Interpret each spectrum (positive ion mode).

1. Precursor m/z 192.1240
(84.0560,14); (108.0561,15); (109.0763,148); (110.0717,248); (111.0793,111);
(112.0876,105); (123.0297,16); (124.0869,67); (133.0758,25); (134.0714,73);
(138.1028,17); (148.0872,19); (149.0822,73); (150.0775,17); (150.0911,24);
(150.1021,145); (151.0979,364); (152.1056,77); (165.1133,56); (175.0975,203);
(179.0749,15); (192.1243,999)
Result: By mass alone: 150.1021 C8H12N3+, 124.0869 C6H10N3+, 109.0763 C6H9N2+. No formula scored well. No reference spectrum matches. tR 9.6 min.

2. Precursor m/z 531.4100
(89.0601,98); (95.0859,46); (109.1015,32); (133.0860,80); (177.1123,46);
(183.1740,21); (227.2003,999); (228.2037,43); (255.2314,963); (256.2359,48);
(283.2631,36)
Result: By mass alone: 89.0601 C4H9O2+. No formula scored well. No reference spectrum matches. tR 9.6 min.

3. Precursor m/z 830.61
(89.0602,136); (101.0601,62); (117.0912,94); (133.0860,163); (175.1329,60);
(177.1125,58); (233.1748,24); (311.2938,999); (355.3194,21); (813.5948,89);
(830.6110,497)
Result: By mass alone: 117.0912 C6H13O2+, 101.0601 C5H9O2+, 89.0602 C4H9O2+. No formula scored well. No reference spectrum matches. tR 9.8 min.

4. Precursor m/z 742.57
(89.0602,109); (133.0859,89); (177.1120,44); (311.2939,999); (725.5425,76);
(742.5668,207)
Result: By mass alone: 89.0602 C4H9O2+. No formula scored well. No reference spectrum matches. tR 9.8 min.

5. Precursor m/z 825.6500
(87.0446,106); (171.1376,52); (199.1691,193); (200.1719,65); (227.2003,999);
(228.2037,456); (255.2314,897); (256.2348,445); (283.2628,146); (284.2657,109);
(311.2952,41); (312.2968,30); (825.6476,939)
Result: Ion C44H90NO12+, likely [M+NH4]+ of C44H86O12; structure open. What was isolated is the M+1 isotope of that ion. (p = 0.87). tR 9.8 min.

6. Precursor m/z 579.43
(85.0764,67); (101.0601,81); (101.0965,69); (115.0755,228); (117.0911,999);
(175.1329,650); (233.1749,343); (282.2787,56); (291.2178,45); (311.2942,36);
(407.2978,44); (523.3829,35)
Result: By mass alone: 117.0911 C6H13O2+, 115.0755 C6H11O2+, 101.0965 C6H13O+, 101.0601 C5H9O2+, 85.0764 C4H9N2+. No formula scored well. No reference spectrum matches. tR 10.0 min.

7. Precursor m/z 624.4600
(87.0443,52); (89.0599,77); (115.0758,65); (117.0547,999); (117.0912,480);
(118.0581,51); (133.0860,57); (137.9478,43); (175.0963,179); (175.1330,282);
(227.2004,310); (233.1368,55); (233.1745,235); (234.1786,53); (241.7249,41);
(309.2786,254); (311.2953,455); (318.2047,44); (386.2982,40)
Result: By mass alone: 117.0912 C6H13O2+, 117.0547 C5H9O3+, 115.0758 C6H11O2+, 89.0599 C4H9O2+, 87.0443 C4H7O2+. No formula scored well. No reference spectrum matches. tR 10.0 min.

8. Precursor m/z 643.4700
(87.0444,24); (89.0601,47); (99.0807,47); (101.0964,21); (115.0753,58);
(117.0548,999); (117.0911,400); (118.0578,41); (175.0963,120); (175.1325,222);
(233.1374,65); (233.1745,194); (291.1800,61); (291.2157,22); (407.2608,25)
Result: By mass alone: 117.0911 C6H13O2+, 117.0548 C5H9O3+. No formula scored well. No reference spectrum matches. tR 10.1 min.

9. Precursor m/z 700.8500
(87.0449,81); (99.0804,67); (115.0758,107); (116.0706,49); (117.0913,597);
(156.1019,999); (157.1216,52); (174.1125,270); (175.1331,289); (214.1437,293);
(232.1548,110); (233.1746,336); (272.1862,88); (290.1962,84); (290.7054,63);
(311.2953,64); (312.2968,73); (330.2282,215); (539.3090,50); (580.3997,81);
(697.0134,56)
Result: By mass alone: 117.0913 C6H13O2+, 115.0758 C6H11O2+, 87.0449 C4H7O2+. No formula scored well. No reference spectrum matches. tR 10.6 min.

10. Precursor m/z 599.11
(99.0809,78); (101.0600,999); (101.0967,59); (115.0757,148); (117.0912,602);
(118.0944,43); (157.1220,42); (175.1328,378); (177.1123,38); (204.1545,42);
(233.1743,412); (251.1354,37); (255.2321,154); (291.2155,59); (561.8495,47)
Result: By mass alone: 117.0912 C6H13O2+, 115.0757 C6H11O2+, 101.0967 C6H13O+, 101.0600 C5H9O2+, 99.0809 C6H11O+. No formula scored well. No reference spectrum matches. tR 10.6 min.

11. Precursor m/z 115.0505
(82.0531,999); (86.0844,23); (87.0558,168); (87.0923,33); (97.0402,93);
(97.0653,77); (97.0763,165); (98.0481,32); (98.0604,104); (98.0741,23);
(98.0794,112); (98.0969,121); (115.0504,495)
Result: By mass alone: 97.0402 C4H5N2O+, 87.0558 C3H7N2O+. No formula scored well. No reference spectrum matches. tR 11.1 min.

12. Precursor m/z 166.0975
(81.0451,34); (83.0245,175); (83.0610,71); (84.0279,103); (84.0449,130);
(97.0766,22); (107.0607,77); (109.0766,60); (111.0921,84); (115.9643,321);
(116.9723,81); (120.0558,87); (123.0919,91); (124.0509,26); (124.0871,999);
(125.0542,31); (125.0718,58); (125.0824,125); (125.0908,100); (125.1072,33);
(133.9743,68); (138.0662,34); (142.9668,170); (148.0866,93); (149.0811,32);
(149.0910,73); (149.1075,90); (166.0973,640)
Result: By mass alone: 148.0866 C8H10N3+, 125.0718 C6H9N2O+, 123.0919 C7H11N2+, 111.0921 C6H11N2+, 109.0766 C6H9N2+, 107.0607 C6H7N2+, 84.0449 C4H6NO+, 83.0610 C4H7N2+, 83.0245 C3H3N2O+. No formula scored well. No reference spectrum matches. tR 11.2 min.

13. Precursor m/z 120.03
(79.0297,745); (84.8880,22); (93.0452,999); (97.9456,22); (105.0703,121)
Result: No formula scored well. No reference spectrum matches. tR 11.6 min.

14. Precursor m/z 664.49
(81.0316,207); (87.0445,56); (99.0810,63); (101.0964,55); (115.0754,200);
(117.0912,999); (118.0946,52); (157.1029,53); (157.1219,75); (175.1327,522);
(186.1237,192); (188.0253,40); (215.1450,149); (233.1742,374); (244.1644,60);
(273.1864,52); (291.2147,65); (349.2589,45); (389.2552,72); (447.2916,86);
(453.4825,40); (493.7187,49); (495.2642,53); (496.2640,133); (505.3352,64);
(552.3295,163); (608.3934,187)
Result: By mass alone: 117.0912 C6H13O2+, 101.0964 C6H13O+, 99.0810 C6H11O+, 87.0445 C4H7O2+. No formula scored well. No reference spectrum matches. tR 11.7 min.

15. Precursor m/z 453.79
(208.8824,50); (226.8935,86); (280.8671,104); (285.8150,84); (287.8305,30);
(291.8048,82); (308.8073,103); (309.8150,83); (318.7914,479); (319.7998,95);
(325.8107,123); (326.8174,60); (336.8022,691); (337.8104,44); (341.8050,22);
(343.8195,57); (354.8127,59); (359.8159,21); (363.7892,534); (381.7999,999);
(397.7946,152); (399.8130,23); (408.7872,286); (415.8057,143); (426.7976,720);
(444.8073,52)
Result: Reads as inorganic or metal-containing ion. (p = 0.80). tR 11.8 min.

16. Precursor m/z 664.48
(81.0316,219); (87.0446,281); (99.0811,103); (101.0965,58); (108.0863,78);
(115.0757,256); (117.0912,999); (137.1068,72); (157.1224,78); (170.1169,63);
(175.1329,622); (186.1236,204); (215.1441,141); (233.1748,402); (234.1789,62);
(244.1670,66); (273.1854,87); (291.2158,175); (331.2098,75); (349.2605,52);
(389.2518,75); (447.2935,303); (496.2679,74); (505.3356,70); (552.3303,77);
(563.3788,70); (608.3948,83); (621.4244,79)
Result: By mass alone: 137.1068 C8H13N2+, 117.0912 C6H13O2+, 115.0757 C6H11O2+, 101.0965 C6H13O+, 99.0811 C6H11O+, 87.0446 C4H7O2+. No formula scored well. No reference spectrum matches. tR 11.8 min.

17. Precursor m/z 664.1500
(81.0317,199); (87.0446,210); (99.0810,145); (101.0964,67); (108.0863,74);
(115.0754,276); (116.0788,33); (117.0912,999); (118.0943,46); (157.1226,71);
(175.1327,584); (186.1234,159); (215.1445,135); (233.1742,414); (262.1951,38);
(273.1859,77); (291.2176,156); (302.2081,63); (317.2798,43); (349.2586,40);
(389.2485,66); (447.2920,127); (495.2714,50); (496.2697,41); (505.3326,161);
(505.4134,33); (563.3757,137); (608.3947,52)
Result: By mass alone: 157.1226 C9H17O2+, 117.0912 C6H13O2+, 101.0964 C6H13O+, 99.0810 C6H11O+, 87.0446 C4H7O2+. No formula scored well. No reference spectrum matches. tR 11.8 min.

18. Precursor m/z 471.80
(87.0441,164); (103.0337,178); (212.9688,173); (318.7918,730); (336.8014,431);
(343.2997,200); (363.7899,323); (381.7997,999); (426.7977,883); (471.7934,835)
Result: Reads as inorganic or metal-containing ion. (p = 0.80). tR 11.8 min.

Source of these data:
Organism: Homo sapiens
Instrument: Q Exactive
This injection: material: feces; method: Q Exactive
Dataset: AMG SeedGrant
MassIVE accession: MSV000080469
